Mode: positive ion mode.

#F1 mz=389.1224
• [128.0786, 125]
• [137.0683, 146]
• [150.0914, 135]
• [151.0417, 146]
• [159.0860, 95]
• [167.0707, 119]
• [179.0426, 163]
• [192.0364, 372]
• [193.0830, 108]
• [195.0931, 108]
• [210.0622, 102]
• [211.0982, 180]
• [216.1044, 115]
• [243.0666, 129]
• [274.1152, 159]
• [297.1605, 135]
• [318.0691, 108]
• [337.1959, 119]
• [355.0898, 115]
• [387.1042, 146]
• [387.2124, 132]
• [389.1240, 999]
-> Fragments with one fitting formula: 167.0707 C9H11O3+, 150.0914 C9H12NO+. Observed at 156 s.

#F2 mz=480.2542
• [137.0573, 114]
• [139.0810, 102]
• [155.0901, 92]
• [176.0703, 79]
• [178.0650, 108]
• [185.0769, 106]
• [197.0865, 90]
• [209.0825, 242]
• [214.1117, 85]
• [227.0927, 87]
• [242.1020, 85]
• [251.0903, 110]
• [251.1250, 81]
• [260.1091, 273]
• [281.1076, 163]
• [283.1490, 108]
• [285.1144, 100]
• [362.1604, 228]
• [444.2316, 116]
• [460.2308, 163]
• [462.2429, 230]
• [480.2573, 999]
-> Neutral losses: H2O to 462.2429, 2 H2O to 444.2316. Observed at 109 s.

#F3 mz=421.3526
• [81.0723, 127]
• [85.1014, 542] [C6H13+]
• [89.0597, 542]
• [99.1181, 398]
• [117.0911, 466] [C6H13O2+]
• [141.1629, 999] [C10H21+]
• [149.0276, 121]
• [199.2084, 274]
• [223.1535, 280] [C10H23O5+ (loss of C13H26O)]
• [239.1495, 147] [C10H23O6+ (loss of C13H26)]
• [253.2045, 112]
• [257.2460, 165] [C16H33O2+ (loss of C7H16O4)]
• [263.1904, 221]
• [274.1750, 118]
• [281.1992, 195]
• [373.7267, 115]
• [378.2888, 109]
• [392.2165, 124]
• [401.2934, 109]
• [405.3025, 165]
• [419.2224, 109]
• [419.3252, 141]
-> Likely formula C23H48O6 ([M+H]+, ion C23H49O6+). A better scan would help confirm this. (p = 0.71). Observed at 405 s.

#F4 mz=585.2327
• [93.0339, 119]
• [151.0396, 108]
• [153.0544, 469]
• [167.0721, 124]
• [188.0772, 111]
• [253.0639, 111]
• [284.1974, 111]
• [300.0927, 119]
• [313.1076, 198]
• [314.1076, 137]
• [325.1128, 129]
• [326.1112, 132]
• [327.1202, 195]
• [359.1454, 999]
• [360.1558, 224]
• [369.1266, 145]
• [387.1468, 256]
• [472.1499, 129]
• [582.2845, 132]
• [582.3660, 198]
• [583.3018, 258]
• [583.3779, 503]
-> Ion formula probably C31H37O11+. A better scan would help confirm this. Observed at 218 s.

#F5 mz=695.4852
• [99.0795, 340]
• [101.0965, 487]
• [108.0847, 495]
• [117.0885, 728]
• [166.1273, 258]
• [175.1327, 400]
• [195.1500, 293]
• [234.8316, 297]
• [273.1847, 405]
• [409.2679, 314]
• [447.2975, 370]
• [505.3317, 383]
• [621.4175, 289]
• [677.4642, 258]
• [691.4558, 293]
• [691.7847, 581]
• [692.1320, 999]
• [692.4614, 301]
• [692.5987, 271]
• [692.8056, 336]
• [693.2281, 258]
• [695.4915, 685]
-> Fragments with one fitting formula: 101.0965 C6H13O+. Observed at 566 s.
